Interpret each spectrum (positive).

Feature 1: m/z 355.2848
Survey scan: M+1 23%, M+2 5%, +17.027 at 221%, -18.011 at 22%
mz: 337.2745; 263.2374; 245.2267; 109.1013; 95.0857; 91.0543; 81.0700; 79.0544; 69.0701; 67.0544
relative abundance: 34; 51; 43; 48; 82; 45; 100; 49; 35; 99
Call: Neutral losses: H2O to 337.2745. Small ions: 109.1013 C8H13+, 95.0857 C7H11+, 91.0543 C7H7+, 81.0700 C6H9+, 79.0544 C6H7+, 69.0701 C5H9+, 67.0544 C5H7+. Often a marker: 91.0543 (benzyl or tropylium); isomers are possible. RT 288 s. Energy setting: 53.

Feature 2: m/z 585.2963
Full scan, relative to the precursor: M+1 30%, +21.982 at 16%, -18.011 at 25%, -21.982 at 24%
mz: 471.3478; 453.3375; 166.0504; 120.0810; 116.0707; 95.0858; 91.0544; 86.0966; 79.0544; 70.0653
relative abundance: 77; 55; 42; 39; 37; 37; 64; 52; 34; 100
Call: Small ions: 120.0810 C8H10N+, 116.0707 C5H10NO2+, 95.0858 C7H11+, 91.0544 C7H7+, 86.0966 C5H12N+, 79.0544 C6H7+, 70.0653 C4H8N+. Often a marker: 120.0810 (phenylalanine immonium), 91.0544 (benzyl or tropylium), 86.0966 (leucine or isoleucine immonium); isomers are possible. RT 285 s. Energy setting: 53.

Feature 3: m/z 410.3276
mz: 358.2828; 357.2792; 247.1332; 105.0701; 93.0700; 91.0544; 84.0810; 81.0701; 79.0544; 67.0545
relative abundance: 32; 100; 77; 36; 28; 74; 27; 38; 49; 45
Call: Best ion formula, uncertain: C24H44NO4+. The spectrum may be mixed. RT 284 s. Energy setting: 53.
Peak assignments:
357.2792: C24H37O2+ loss of 2 H2O + NH3
105.0701: C8H9+
93.0700: C7H9+
91.0544: C7H7+
84.0810: C5H10N+
81.0701: C6H9+
79.0544: C6H7+
67.0545: C5H7+

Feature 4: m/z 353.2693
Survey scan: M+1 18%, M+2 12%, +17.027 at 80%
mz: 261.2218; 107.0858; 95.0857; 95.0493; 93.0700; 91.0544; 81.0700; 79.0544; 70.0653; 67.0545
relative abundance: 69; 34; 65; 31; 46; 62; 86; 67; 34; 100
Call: Small ions: 107.0858 C8H11+, 95.0857 C7H11+, 95.0493 C6H7O+, 93.0700 C7H9+, 91.0544 C7H7+, 81.0700 C6H9+, 79.0544 C6H7+, 70.0653 C4H8N+, 67.0545 C5H7+. Often a marker: 91.0544 (benzyl or tropylium), 70.0653 (proline immonium); isomers are possible. RT 288 s. Energy setting: 53.

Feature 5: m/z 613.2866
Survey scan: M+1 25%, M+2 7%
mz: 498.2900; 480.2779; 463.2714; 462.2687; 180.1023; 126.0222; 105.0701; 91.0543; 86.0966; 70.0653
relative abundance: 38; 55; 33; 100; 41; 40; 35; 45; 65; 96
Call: Small ions: 105.0701 C8H9+, 91.0543 C7H7+, 86.0966 C5H12N+, 70.0653 C4H8N+. Often a marker: 91.0543 (benzyl or tropylium), 86.0966 (leucine or isoleucine immonium), 70.0653 (proline immonium); isomers are possible. RT 285 s. Energy setting: 53.

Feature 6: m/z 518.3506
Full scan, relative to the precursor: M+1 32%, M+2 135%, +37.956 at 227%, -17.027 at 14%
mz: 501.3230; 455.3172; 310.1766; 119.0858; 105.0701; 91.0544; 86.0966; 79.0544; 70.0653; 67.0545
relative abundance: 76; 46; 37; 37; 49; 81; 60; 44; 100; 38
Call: Neutral losses: NH3 to 501.3230. Small ions: 119.0858 C9H11+, 105.0701 C8H9+, 91.0544 C7H7+, 86.0966 C5H12N+, 79.0544 C6H7+, 70.0653 C4H8N+, 67.0545 C5H7+. Often a marker: 91.0544 (benzyl or tropylium), 70.0653 (proline immonium); isomers are possible. RT 285 s. Energy setting: 53.

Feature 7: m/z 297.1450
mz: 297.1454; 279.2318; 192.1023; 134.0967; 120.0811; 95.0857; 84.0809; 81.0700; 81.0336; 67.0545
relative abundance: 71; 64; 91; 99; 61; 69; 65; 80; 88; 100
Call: Best ion formula, uncertain: C14H21N2O5+. The spectrum may be mixed. RT 287 s. Energy setting: 53.
Peak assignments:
297.1454: C14H21N2O5+ (precursor)
192.1023: C11H14NO2+
134.0967: C9H12N+
120.0811: C8H10N+
95.0857: C7H11+
84.0809: C5H10N+
81.0700: C6H9+
81.0336: C5H5O+
67.0545: C5H7+

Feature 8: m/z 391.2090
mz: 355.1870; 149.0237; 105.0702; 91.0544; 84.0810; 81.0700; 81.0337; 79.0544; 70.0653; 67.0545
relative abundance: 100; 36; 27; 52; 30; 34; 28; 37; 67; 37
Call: Neutral losses: 2 H2O to 355.1870. Small ions: 105.0702 C8H9+, 91.0544 C7H7+, 84.0810 C5H10N+, 81.0700 C6H9+, 81.0337 C5H5O+, 79.0544 C6H7+, 70.0653 C4H8N+, 67.0545 C5H7+. Often a marker: 91.0544 (benzyl or tropylium), 84.0810 (lysine or pipecolate immonium), 70.0653 (proline immonium); isomers are possible. The spectrum may be mixed. RT 284 s. Energy setting: 53.

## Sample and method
Species named by the depositors: Mus musculus
Mass spectrometer: Thermo Q Exactive Orbitrap
Study design: Germ-free NOD mice were colonized with stool microbiota from human trial participants who did or did not respond to short-chain fatty acid biotherapy. Stool metabolomes of the pups were compared between mice receiving responder and non-responder microbiota.
This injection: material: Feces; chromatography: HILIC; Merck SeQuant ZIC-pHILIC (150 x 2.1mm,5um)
Dataset: Human to mouse microbiota transfer model demonstrates disease-modifying effects of the short-chain fatty acid biotherapy modified microbiota
